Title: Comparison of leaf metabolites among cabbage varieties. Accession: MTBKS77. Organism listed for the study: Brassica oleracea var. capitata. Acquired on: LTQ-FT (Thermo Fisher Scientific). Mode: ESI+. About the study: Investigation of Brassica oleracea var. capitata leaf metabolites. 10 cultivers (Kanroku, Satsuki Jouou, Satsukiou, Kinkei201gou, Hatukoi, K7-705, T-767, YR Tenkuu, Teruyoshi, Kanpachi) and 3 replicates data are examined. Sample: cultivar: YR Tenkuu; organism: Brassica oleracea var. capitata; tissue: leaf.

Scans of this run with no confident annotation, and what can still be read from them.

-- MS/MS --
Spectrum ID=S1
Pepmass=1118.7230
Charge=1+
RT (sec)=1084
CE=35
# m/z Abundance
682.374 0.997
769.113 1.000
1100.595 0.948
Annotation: Tentative composition C60H96N9O11+. This ion alone may not settle the call. Much of the strong signal is not assigned to this ion.

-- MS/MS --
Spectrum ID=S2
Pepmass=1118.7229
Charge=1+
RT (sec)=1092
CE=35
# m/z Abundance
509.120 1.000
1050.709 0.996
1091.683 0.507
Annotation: Tentative composition C60H96N9O11+. This ion alone may not settle the call. Estimated probability 0.77.

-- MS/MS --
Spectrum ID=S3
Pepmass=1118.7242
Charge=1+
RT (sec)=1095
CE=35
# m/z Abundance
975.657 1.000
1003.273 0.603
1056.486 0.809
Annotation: Tentative composition C60H96N9O11+. This ion alone may not settle the call. Much of the strong signal is not assigned to this ion.

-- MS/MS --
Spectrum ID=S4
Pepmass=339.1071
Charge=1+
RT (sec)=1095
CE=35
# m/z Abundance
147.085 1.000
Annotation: Reads as siloxane background ion. A better scan would help confirm this. Estimated probability 0.93.

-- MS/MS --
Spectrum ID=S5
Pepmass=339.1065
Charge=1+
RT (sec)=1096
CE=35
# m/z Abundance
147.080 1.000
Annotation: Reads as siloxane background ion. A better scan would help confirm this. Estimated probability 0.93.

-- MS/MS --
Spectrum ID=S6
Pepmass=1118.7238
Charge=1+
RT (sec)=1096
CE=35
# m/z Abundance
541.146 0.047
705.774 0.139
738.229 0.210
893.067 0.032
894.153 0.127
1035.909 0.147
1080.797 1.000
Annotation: Tentative composition C60H96N9O11+. This ion alone may not settle the call. Much of the strong signal is not assigned to this ion.

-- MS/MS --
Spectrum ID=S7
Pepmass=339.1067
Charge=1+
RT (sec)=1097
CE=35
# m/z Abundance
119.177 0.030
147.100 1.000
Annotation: Reads as siloxane background ion. A better scan would help confirm this. Estimated probability 0.93.

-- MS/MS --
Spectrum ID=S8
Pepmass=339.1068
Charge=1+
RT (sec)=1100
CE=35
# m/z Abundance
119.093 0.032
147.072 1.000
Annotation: Reads as siloxane background ion. A better scan would help confirm this. Estimated probability 0.93.
